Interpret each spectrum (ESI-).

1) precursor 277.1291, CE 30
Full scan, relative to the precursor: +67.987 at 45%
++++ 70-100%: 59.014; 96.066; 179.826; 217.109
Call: Composition C12H21O7-; not identified further. This scan alone may not settle the call. Retention 1.8 min.

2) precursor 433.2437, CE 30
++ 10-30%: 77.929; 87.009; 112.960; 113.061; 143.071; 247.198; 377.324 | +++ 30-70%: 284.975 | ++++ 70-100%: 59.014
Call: Ion formula probably C21H37O9-. This scan alone may not settle the call. (p = 0.89) The spectrum may be mixed. Retention 1.8 min.
Fragment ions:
  m/z 143.071 C7H11O3-
  m/z 113.061 C6H9O2-
  m/z 87.009 C3H3O3-
  m/z 59.014 C2H3O2-

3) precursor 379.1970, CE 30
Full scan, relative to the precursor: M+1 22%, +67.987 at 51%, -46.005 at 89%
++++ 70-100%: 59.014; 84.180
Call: Ion formula probably C17H31O9-. This scan alone may not settle the call. (p = 0.83). Retention 1.8 min.
Fragment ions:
  m/z 59.014 C2H3O2-

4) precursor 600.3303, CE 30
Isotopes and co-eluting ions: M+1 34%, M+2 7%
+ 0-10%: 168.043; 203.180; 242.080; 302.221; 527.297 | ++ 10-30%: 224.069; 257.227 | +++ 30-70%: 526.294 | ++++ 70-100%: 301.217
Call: Tentatively the lipid LPC 20:5 (C28H48NO7P, [M+CH3COO]-). (p = 0.52). Retention 1.8 min.
Fragment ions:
  m/z 526.294 C27H45NO7P- (loss of C3H6O2)
  m/z 301.217 C20H29O2-
  m/z 257.227 C19H29-
  m/z 242.080 C7H17NO6P-
  m/z 224.069 C7H15NO5P-

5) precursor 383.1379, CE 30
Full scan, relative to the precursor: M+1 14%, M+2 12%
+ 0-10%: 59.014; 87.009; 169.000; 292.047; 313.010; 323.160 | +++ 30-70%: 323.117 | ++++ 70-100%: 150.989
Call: Precursor loses C2H4O2 to 323.117. Ranked ion formulas (unconfirmed): C15H27O9S- 0.13. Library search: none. Retention 1.9 min.

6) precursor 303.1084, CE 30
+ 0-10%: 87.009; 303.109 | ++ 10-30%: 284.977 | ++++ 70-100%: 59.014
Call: Ion formula probably C13H19O8-. (p = 0.73) The spectrum may be mixed. Retention 1.8 min.
Fragment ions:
  m/z 303.109 precursor
  m/z 87.009 C3H3O3-
  m/z 59.014 C2H3O2-

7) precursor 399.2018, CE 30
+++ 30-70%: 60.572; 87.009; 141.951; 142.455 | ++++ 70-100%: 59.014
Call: Ion formula probably C20H31O8-. (p = 0.90) The spectrum may be mixed. Retention 1.9 min.
Fragment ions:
  m/z 87.009 C3H3O3-
  m/z 59.014 C2H3O2-

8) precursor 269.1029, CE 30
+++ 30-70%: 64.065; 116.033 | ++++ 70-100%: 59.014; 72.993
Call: Ion formula probably C13H17O6-. (p = 0.54) The spectrum may be mixed. Retention 1.8 min.
Fragment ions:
  m/z 72.993 C2HO3-
  m/z 59.014 C2H3O2-

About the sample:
Species: Caenorhabditis elegans
Mass spectrometer: Thermo Orbitrap ID-X Tribrid
Preparation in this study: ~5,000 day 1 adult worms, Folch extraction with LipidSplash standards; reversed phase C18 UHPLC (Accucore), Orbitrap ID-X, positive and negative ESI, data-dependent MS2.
Sample metadata: material: whole worms (day 1 adults); time: day 1 adult; method: negative mode lipidomics, C18; genotype: osm-8(dr170) ptr-23(dr180) double mutant; medium: NGM plates with OP50, 51 mM NaCl
Study: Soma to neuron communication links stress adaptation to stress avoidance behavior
